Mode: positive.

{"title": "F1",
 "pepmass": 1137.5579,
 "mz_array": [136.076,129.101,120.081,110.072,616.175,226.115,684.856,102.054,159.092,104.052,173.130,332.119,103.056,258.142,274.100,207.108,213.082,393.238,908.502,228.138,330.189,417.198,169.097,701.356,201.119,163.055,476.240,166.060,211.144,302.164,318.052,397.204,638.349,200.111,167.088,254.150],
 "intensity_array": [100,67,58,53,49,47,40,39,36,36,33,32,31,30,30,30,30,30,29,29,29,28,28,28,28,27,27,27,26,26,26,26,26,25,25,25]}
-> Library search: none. No formula scored well. Fragments with one fitting formula: 102.054 C4H8NO2+. RT 7.2 min.

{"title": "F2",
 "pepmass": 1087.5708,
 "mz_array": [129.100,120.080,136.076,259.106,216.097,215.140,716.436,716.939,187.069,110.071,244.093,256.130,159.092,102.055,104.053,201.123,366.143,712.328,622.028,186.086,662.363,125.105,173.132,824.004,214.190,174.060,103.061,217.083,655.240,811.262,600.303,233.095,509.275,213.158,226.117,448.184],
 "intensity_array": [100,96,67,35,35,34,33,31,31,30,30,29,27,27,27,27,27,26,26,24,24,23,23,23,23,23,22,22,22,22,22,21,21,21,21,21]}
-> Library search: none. No formula scored well. Fragments with one fitting formula: 173.132 C13H17+, 102.055 C4H8NO2+. RT 7.2 min.

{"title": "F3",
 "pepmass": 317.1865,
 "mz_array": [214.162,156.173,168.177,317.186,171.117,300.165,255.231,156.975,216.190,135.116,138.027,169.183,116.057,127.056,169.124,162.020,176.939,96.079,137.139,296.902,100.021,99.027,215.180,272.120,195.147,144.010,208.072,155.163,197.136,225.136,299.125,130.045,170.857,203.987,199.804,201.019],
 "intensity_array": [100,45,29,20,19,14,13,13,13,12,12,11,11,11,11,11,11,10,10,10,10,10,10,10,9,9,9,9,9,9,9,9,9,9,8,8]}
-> Tentative composition C18H25N2O3+. The call may need more than this one scan. Some main peaks are unassigned, so the spectrum may be mixed. RT 7.1 min.

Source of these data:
Sample origin: Homo sapiens
Mass spectrometer: maXis
Method: aqueous extract, maXis
Material: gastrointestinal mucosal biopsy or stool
Dataset: Human dataset
